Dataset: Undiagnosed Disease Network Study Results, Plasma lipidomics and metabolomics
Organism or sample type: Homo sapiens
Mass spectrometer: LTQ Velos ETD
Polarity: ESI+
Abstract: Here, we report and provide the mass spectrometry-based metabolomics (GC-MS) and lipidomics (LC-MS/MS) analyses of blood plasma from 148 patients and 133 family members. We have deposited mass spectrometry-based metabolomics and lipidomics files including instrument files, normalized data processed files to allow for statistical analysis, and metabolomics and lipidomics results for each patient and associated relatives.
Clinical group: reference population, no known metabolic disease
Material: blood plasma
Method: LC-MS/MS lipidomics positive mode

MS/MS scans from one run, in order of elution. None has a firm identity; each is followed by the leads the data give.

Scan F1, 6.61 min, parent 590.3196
> 30 % | 104.1067 [C5H14NO+] / 531.2474 [C27H41NaO7P+ (loss of C3H9N)]
10–30 % | 133.0858 / 146.9817 [C2H5NaO4P+] / 291.2313 [C19H31O2+]
≤ 10 % | 121.0645 [C8H9O+] / 165.0908 [C10H13O2+] / 177.1120 / 247.2053 [C17H27O+] / 407.2553
Tentatively the lipid LPC 22:6 (C30H50NO7P, [M+Na]+).

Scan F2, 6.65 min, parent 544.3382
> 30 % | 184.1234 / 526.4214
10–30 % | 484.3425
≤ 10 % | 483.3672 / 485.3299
Tentative composition C28H51NO7P+. This scan alone may not settle the call.

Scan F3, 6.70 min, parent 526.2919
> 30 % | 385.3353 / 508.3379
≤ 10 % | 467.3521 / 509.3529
Tentative composition C27H45NO7P+. This scan alone may not settle the call.

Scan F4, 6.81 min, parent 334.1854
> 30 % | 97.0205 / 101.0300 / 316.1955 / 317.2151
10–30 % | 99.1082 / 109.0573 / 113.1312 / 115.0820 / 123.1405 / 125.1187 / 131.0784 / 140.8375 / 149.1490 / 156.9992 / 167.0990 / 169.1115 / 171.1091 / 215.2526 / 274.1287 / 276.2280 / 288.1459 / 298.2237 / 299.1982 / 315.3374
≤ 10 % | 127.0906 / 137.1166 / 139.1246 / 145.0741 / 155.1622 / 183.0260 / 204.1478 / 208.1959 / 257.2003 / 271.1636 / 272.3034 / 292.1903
Tentative composition C15H28NO7+. This scan alone may not settle the call. Some main peaks are unassigned, so the spectrum may be mixed.

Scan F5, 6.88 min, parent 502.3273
> 30 % | 502.3286 [C26H49NO6P+ precursor]
10–30 % | 443.2557 [C23H40O6P+ (loss of C3H9N)]
≤ 10 % | 124.9998 [C2H6O4P+] / 163.0154 [C5H8O4P+] / 181.0259 [C5H10O5P+] / 184.0732 [C5H15NO4P+] / 263.2366 / 361.2736 [C23H37O3+ (loss of C3H12NO3P)] / 444.2592
Tentative composition C26H49NO6P+.

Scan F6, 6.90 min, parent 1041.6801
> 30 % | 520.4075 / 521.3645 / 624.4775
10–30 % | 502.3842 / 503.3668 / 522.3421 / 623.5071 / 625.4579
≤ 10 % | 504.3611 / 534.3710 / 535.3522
Tentative composition C52H101N2O14P2+. The selected precursor is its M+2 isotope peak.

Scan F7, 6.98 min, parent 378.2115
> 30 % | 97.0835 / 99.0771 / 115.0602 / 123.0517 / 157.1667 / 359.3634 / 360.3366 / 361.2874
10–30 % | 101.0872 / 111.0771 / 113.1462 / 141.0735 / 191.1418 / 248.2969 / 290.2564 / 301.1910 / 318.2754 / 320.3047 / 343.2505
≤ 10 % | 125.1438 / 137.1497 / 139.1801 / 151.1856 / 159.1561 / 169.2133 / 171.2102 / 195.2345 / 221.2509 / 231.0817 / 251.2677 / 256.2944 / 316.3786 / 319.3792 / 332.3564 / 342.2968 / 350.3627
Tentative composition C17H32NO8+. This scan alone may not settle the call. Some main peaks are unassigned, so the spectrum may be mixed.

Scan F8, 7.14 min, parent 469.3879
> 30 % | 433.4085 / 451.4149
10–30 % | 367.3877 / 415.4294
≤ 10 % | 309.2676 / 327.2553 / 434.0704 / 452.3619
Tentative composition C28H53O5+. This scan alone may not settle the call. Some main peaks are unassigned, so the spectrum may be mixed.

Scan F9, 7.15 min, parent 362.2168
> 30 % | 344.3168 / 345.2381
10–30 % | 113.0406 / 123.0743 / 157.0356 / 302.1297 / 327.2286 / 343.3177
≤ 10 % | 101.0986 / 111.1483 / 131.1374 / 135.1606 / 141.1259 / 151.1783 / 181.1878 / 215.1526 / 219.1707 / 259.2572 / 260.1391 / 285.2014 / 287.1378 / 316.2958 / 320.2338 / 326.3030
Ion formula C17H32NO7+; adduct and structure open. This scan alone may not settle the call. Some main peaks are unassigned, so the spectrum may be mixed.

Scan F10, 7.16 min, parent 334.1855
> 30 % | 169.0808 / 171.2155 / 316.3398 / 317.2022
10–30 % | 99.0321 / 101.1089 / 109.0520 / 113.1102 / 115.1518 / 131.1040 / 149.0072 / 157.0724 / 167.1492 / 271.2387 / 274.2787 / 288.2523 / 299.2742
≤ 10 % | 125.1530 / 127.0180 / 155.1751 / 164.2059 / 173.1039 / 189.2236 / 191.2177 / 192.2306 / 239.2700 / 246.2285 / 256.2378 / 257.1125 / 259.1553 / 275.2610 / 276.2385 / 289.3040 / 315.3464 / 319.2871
Ion formula C15H28NO7+; adduct and structure open. This scan alone may not settle the call. Some main peaks are unassigned, so the spectrum may be mixed.

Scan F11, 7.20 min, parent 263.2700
> 30 % | 132.1380 [C7H18NO+ (loss of C7H17NO)]
10–30 % | 104.9920 / 245.1531 / 245.2262
≤ 10 % | 109.1009 / 121.1009 / 123.0802 / 123.1165 / 203.1064 / 217.1219 / 217.1585 / 245.1166 / 245.1895
Tentative composition C14H35N2O2+.

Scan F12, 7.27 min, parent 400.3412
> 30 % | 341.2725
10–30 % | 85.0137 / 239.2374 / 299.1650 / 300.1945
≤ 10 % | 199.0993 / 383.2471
Ion formula C23H46NO4+; adduct and structure open. This scan alone may not settle the call. Some main peaks are unassigned, so the spectrum may be mixed.

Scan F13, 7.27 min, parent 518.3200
> 30 % | 146.9818 [C2H5NaO4P+] / 313.2737 [C19H37O3+] / 459.2481 [C21H41NaO7P+ (loss of C3H9N)]
10–30 % | 518.3217 [C24H50NNaO7P+ precursor]
≤ 10 % | 335.2555
Tentatively the lipid LPC 16:0 (C24H50NO7P, [M+Na]+).

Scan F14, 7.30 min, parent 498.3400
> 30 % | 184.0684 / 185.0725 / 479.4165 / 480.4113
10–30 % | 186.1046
Tentative composition C27H48NO7+. This scan alone may not settle the call. Some main peaks are unassigned, so the spectrum may be mixed.

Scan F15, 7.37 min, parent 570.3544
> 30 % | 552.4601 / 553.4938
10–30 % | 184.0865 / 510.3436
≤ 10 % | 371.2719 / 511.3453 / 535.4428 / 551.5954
Ion formula C30H53NO7P+; adduct and structure open. This scan alone may not settle the call. Some main peaks are unassigned, so the spectrum may be mixed.

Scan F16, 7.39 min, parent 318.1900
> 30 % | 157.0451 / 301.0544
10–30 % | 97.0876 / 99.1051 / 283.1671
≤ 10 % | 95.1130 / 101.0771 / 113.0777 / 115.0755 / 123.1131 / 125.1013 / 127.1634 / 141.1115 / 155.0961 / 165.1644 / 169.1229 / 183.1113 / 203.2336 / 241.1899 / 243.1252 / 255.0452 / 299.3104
Ion formula C15H28NO6+; adduct and structure open. This scan alone may not settle the call. Some main peaks are unassigned, so the spectrum may be mixed.
